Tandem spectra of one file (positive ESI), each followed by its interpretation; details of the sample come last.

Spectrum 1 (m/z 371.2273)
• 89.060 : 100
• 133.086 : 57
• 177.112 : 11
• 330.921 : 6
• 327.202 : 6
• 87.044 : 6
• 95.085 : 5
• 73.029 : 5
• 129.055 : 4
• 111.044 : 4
Likely Octaethylene glycol, OCCOCCOCCOCCOCCOCCOCCOCCO (C16H34O9, [M+H]+). Likely class: Organooxygen compounds. Estimated probability 0.89. Observed at 13 s.
Fragment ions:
m/z 327.202 C14H31O8+ (loss of C2H4O)
m/z 129.055 C6H9O3+
m/z 95.085 C7H11+
m/z 89.060 C4H9O2+
m/z 87.044 C4H7O2+
m/z 73.029 C3H5O2+
Structure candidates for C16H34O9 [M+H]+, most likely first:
Octaethylene glycol, OCCOCCOCCOCCOCCOCCOCCOCCO, p=0.89
something else, p=0.11

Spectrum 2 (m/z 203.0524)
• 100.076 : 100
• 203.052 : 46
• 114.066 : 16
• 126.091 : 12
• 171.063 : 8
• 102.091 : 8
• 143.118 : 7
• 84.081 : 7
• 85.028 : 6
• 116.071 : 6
Tentative composition C6H12NaO6+. Observed at 16 s.

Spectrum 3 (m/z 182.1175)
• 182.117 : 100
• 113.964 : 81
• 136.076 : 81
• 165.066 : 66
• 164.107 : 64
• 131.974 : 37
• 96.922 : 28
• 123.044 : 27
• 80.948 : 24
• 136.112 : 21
Composition C10H16NO2+; not identified further. Estimated probability 1.00. Observed at 15 s.
Fragment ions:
m/z 182.117 C10H16NO2+ (precursor)
m/z 164.107 C10H14NO+ (loss of H2O)
m/z 136.112 C9H14N+ (loss of CH2O2)
m/z 136.076 C8H10NO+ (loss of C2H6O)
m/z 123.044 C7H7O2+ (loss of C3H9N)

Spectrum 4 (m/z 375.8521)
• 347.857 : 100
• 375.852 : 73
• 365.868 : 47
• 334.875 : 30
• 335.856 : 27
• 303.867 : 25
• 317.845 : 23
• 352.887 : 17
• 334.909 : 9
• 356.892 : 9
Likely inorganic or metal-containing ion. Estimated probability 0.80. Observed at 12 s.

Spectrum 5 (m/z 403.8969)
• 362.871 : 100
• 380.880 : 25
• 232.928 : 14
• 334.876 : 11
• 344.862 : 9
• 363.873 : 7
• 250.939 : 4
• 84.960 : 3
Likely inorganic or metal-containing ion. Estimated probability 0.80. Observed at 13 s.

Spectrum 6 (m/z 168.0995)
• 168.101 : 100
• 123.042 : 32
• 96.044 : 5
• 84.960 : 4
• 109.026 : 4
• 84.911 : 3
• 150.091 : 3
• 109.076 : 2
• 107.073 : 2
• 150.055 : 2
Tentative composition C7H15NNaO2+. Estimated probability 0.55. Observed at 17 s.
Fragment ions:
m/z 168.101 C7H15NNaO2+ (precursor)
m/z 123.042 C5H8NaO2+ (loss of C2H7N)
m/z 109.026 C4H6NaO2+ (loss of C3H9N)
Structure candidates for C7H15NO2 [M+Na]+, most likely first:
5-(dimethylamino)pentanoic acid, CN(C)CCCCC(=O)O, p=0.11
something else, p=0.89

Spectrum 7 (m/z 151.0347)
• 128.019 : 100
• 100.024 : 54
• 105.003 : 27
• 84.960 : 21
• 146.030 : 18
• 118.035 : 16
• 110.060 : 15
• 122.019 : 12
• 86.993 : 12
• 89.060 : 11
Likely magnesium adduct ion: MgC5H7N2O2+. A better scan would help confirm this. Estimated probability 0.75. Observed at 11 s.

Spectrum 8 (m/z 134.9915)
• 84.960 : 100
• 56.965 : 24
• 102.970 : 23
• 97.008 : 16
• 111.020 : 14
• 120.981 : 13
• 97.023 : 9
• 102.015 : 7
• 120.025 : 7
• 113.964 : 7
Likely inorganic or metal-containing ion. A better scan would help confirm this. Estimated probability 0.78. Observed at 14 s.

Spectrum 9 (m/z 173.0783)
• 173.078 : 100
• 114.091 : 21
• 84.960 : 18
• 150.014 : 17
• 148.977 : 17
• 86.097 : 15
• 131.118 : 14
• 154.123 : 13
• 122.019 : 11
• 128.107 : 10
No confident formula. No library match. Observed at 8 s.

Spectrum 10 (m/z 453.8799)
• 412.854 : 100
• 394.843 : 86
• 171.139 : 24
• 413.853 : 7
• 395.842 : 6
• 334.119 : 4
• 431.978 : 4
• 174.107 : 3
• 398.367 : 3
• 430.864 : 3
Likely inorganic or metal-containing ion. Estimated probability 0.80. Observed at 12 s.

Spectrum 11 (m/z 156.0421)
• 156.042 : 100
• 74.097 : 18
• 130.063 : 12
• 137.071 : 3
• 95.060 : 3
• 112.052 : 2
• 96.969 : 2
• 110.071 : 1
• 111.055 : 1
Losses from the precursor: CO2 to 112.052. No confident formula. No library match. Observed at 17 s.

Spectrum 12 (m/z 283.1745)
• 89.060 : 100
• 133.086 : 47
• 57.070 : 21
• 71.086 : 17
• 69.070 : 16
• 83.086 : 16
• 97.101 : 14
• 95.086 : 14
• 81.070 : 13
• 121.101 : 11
Likely Hexaethylene glycol, OCCOCCOCCOCCOCCOCCO (C12H26O7, [M+H]+). Estimated probability 0.79. Observed at 14 s.
Fragment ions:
m/z 121.101 C9H13+ (loss of C3H14O7)
m/z 97.101 C7H13+ (loss of C5H14O7)
m/z 95.086 C7H11+ (loss of C5H16O7)
m/z 89.060 C4H9O2+ (loss of C8H18O5)
m/z 83.086 C6H11+
m/z 81.070 C6H9+
m/z 71.086 C5H11+
m/z 69.070 C5H9+
m/z 57.070 C4H9+
Structure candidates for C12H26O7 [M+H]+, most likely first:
Hexaethylene glycol, OCCOCCOCCOCCOCCOCCO, p=0.79
something else, p=0.21

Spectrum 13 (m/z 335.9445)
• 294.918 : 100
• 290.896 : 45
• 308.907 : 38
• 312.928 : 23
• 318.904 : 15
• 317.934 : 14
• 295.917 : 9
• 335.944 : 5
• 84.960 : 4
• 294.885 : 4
Likely inorganic or metal-containing ion. Estimated probability 0.80. Observed at 13 s.

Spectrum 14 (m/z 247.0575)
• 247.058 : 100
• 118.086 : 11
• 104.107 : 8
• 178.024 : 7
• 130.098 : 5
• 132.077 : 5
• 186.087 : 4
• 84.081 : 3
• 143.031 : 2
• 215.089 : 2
By mass alone: 130.098 C5H12N3O+, 118.086 C5H12NO2+, 84.081 C5H10N+. Often a marker: 84.081 (lysine or pipecolate immonium); isomers are possible. No confident formula. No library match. Observed at 17 s.

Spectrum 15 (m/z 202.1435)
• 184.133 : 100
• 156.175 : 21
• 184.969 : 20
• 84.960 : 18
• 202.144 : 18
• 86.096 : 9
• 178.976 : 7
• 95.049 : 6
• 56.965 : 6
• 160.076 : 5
Tentative composition C10H20NO3+. Estimated probability 0.88. Observed at 9 s.
Fragment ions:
m/z 202.144 C10H20NO3+ (precursor)
m/z 184.133 C10H18NO2+ (loss of H2O)
m/z 95.049 C6H7O+ (loss of C4H13NO2)
m/z 86.096 C5H12N+ (loss of C5H8O3)

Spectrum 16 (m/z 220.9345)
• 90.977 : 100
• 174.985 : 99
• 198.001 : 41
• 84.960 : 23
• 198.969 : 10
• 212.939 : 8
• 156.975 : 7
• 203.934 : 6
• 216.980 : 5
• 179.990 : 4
Likely inorganic or metal-containing ion. Estimated probability 0.80. Observed at 10 s.

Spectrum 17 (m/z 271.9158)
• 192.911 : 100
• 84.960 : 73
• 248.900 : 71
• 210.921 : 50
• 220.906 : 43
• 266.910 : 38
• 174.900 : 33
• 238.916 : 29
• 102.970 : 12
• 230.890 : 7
Likely inorganic or metal-containing ion. Estimated probability 0.80. Observed at 9 s.

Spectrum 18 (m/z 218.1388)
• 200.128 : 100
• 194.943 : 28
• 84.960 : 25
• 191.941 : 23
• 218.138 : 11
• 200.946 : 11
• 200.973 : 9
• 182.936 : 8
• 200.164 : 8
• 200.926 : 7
Tentative composition C10H20NO4+. Estimated probability 0.86. Observed at 13 s.
Fragment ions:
m/z 218.138 C10H20NO4+ (precursor)
m/z 200.128 C10H18NO3+ (loss of H2O)

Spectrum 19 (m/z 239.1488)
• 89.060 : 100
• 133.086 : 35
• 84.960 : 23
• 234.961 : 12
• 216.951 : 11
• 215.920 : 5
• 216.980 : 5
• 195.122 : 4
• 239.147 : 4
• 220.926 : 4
Likely pentaethylene glycol, OCCOCCOCCOCCOCCO (C10H22O6, [M+H]+). Likely class: Organooxygen compounds. Estimated probability 0.86. Observed at 8 s.
Fragment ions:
m/z 239.147 C10H23O6+ (precursor)
m/z 195.122 C8H19O5+ (loss of C2H4O)
m/z 89.060 C4H9O2+ (loss of C6H14O4)
Structure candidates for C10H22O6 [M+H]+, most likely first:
pentaethylene glycol, OCCOCCOCCOCCOCCO, p=0.86
something else, p=0.14

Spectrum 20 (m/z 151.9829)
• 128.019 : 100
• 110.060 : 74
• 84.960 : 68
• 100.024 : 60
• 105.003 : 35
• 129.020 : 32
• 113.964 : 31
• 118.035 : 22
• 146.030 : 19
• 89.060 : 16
No confident formula. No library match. Observed at 7 s.

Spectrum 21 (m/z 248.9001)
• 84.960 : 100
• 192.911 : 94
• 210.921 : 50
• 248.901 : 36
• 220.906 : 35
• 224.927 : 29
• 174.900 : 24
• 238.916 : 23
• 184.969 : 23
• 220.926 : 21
Likely inorganic or metal-containing ion. Estimated probability 0.80. Observed at 12 s.

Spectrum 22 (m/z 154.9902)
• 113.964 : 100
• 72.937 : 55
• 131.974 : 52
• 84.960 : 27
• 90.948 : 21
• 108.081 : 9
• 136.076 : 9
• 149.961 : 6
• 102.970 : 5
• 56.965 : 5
Likely inorganic or metal-containing ion. Estimated probability 0.80. Observed at 11 s.

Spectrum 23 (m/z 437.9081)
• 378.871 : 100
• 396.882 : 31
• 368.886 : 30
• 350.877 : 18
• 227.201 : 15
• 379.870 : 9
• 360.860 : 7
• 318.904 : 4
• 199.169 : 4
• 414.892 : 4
Likely inorganic or metal-containing ion. Estimated probability 0.80. Observed at 11 s.

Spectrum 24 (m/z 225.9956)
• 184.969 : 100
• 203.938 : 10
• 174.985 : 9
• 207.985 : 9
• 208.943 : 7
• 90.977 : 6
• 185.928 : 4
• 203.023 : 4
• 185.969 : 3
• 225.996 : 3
Likely inorganic or metal-containing ion. Estimated probability 0.80. Observed at 10 s.

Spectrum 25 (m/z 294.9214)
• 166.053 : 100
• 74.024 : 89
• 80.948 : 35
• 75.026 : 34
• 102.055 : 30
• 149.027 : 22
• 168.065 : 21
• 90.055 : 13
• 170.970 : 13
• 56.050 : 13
Likely inorganic or metal-containing ion. A better scan would help confirm this. Estimated probability 0.78. Observed at 15 s.

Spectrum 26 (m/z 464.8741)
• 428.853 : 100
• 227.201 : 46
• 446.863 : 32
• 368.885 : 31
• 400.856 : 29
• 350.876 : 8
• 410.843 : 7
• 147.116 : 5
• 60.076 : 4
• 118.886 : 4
Likely inorganic or metal-containing ion. Estimated probability 0.80. Observed at 13 s.

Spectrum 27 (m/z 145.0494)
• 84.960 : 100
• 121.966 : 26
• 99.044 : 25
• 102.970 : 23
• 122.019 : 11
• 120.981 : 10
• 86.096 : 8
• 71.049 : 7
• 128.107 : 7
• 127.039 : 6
Tentative composition C6H9O4+. Much of the strong signal is not assigned to this ion. Observed at 6 s.

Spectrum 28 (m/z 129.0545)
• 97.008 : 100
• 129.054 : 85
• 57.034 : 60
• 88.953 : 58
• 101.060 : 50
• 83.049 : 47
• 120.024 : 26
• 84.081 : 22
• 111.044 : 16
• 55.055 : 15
Losses from the precursor: H2O to 111.044, CO to 101.060, CH2O2 to 83.049, C2H2O3 to 55.055. By mass alone: 111.044 C6H7O2+, 101.060 C5H9O2+, 83.049 C5H7O+, 57.034 C3H5O+, 55.055 C4H7+. No confident formula. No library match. Observed at 5 s.

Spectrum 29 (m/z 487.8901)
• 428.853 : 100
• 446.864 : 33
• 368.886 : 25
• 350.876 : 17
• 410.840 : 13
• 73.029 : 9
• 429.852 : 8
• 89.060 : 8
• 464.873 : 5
Likely inorganic or metal-containing ion. Estimated probability 0.80. Observed at 10 s.

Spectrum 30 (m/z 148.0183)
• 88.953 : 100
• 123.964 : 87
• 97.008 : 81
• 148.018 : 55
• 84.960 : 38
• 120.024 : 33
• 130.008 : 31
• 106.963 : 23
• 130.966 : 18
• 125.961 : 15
Losses from the precursor: H2O to 130.008, CO to 120.024. No confident formula. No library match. Observed at 11 s.

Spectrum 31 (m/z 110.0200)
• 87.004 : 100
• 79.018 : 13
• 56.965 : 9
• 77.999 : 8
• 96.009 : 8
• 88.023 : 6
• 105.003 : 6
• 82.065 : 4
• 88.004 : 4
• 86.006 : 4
Likely magnesium adduct ion: MgC2H4N3O+. A better scan would help confirm this. Estimated probability 0.89. Observed at 7 s.

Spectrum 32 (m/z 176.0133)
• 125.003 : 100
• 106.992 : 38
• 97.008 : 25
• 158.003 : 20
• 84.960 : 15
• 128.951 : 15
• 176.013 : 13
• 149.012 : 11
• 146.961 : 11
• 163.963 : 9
Likely calcium adduct ion: CaC6H6N3O+. Estimated probability 0.83. Observed at 10 s.

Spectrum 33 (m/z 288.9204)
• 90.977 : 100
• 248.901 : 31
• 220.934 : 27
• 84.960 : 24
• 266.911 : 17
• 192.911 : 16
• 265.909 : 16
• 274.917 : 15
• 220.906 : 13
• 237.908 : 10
Likely inorganic or metal-containing ion. Estimated probability 0.80. Observed at 9 s.

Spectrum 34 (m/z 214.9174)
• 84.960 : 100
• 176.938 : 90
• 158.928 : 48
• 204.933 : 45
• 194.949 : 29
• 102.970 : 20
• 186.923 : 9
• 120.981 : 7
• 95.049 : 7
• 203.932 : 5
Likely inorganic or metal-containing ion. Estimated probability 0.80. Observed at 8 s.

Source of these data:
Organism: Homo sapiens
MS platform: Q Exactive
Study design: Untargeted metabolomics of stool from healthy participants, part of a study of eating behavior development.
Clinical group: healthy
Material: stool
Extract: ethanol-water (9:1)
Method: C18 RP-UHPLC, Q Exactive, positive mode
Data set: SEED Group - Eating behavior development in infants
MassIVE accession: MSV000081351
